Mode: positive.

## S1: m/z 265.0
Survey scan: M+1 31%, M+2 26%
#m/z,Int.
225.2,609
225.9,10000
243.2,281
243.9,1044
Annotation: Likely inorganic or metal-containing ion. It comes off at 9.2 min. Collision energy 35.

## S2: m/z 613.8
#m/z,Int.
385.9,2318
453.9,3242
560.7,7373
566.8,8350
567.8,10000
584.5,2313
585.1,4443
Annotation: Likely inorganic or metal-containing ion. The spectrum may be mixed. It comes off at 9.2 min. Collision energy 35.

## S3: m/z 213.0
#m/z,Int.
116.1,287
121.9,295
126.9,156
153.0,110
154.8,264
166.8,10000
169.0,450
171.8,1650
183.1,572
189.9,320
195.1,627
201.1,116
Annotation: Likely inorganic or metal-containing ion. The spectrum may be mixed. It comes off at 9.3 min. Collision energy 35.

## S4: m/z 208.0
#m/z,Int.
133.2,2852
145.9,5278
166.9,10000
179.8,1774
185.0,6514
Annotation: Likely inorganic or metal-containing ion. It comes off at 9.3 min. Collision energy 35.

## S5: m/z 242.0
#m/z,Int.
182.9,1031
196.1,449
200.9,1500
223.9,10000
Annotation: Likely inorganic or metal-containing ion. It comes off at 9.3 min. Collision energy 35.

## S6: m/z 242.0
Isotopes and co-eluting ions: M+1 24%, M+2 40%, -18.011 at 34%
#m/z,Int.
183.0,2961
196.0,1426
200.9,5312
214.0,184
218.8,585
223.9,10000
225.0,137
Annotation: Likely inorganic or metal-containing ion. It comes off at 9.3 min. Collision energy 35.

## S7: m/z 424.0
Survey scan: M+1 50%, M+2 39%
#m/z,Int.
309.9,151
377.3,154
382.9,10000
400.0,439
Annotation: Likely inorganic or metal-containing ion. It comes off at 9.3 min. Collision energy 35.

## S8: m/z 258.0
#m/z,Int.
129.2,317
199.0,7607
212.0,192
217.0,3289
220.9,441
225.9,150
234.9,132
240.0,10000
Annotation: Likely inorganic or metal-containing ion. A better scan would help confirm this. It comes off at 9.4 min. Collision energy 35.

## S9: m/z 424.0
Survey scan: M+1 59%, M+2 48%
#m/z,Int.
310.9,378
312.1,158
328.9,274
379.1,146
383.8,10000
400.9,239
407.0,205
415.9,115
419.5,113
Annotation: Likely inorganic or metal-containing ion. It comes off at 9.4 min. Collision energy 35.

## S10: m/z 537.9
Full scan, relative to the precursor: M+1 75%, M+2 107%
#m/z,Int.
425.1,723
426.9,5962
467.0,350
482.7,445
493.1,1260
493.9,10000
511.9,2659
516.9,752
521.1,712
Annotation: Likely inorganic or metal-containing ion. It comes off at 9.4 min. Collision energy 35.

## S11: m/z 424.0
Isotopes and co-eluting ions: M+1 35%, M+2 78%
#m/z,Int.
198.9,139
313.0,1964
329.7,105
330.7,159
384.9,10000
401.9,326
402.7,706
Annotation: Likely inorganic or metal-containing ion. It comes off at 9.4 min. Collision energy 35.

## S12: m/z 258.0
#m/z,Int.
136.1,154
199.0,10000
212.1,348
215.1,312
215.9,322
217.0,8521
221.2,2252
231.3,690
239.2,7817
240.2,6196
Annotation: Likely inorganic or metal-containing ion. A better scan would help confirm this. It comes off at 9.4 min. Collision energy 35.

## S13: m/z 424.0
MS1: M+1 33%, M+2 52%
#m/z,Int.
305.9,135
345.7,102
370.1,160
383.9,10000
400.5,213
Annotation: Likely inorganic or metal-containing ion. It comes off at 9.5 min. Collision energy 35.

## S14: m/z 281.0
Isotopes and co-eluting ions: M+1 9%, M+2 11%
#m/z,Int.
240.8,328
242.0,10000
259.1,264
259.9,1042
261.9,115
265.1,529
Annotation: Likely inorganic or metal-containing ion. It comes off at 9.5 min. Collision energy 35.

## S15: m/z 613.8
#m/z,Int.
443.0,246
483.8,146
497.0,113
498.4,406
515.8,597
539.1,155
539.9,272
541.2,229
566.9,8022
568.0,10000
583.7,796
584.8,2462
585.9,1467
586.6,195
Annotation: Likely inorganic or metal-containing ion. It comes off at 9.5 min. Collision energy 35.

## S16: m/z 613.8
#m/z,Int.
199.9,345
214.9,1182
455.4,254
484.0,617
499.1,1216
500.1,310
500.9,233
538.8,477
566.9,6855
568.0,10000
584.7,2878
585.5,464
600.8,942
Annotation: Likely inorganic or metal-containing ion. It comes off at 9.6 min. Collision energy 35.

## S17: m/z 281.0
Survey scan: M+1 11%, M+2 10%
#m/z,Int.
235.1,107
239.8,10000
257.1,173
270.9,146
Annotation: Likely inorganic or metal-containing ion. It comes off at 9.6 min. Collision energy 35.

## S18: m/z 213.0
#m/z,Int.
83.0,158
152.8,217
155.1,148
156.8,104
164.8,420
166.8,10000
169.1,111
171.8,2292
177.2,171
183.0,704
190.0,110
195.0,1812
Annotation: Likely inorganic or metal-containing ion. It comes off at 9.6 min. Collision energy 35.

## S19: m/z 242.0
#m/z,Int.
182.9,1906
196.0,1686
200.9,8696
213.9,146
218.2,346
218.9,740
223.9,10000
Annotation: Likely inorganic or metal-containing ion. It comes off at 9.7 min. Collision energy 35.

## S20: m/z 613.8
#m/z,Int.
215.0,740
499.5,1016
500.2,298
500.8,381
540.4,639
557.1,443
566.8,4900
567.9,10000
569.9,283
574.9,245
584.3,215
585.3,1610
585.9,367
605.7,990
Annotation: Likely inorganic or metal-containing ion. The spectrum may be mixed. It comes off at 9.7 min. Collision energy 35.

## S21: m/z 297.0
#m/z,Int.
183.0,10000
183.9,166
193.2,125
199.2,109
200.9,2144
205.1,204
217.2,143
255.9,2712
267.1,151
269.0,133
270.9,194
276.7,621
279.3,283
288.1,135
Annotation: Likely inorganic or metal-containing ion. It comes off at 9.7 min. Collision energy 35.

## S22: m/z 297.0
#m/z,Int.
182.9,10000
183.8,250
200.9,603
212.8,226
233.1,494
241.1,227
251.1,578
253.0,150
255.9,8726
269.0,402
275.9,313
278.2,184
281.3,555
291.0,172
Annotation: Likely inorganic or metal-containing ion. It comes off at 9.7 min. Collision energy 35.

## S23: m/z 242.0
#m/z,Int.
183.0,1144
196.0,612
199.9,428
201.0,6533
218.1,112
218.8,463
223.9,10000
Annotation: Likely inorganic or metal-containing ion. A better scan would help confirm this. It comes off at 9.7 min. Collision energy 35.

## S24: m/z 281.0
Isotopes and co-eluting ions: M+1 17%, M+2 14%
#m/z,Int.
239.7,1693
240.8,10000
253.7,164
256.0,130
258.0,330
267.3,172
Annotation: Likely inorganic or metal-containing ion. It comes off at 9.8 min. Collision energy 35.

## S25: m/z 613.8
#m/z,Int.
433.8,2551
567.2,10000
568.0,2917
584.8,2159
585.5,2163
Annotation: Likely inorganic or metal-containing ion. The spectrum may be mixed. It comes off at 9.8 min. Collision energy 35.

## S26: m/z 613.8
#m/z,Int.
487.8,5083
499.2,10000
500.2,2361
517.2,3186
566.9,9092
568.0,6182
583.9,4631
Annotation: Likely inorganic or metal-containing ion. It comes off at 9.8 min. Collision energy 35.

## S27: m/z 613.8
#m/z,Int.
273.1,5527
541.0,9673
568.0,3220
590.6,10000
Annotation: Likely inorganic or metal-containing ion. The spectrum may be mixed. It comes off at 9.9 min. Collision energy 35.

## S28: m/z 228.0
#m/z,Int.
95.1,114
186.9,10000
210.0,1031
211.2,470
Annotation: Likely inorganic or metal-containing ion. It comes off at 10.0 min. Collision energy 35.

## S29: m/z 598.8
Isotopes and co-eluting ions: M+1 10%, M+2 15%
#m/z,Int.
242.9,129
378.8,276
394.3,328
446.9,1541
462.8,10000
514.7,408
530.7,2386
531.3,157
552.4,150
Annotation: Likely inorganic or metal-containing ion. It comes off at 10.5 min. Collision energy 35.

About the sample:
Listed for the study as a whole: food metagenome, blank sample
Acquired on: LTQ-FT (Thermo Fisher Scientific)
Sample metadata: organism: food metagenome; food: Liquid milk
Study: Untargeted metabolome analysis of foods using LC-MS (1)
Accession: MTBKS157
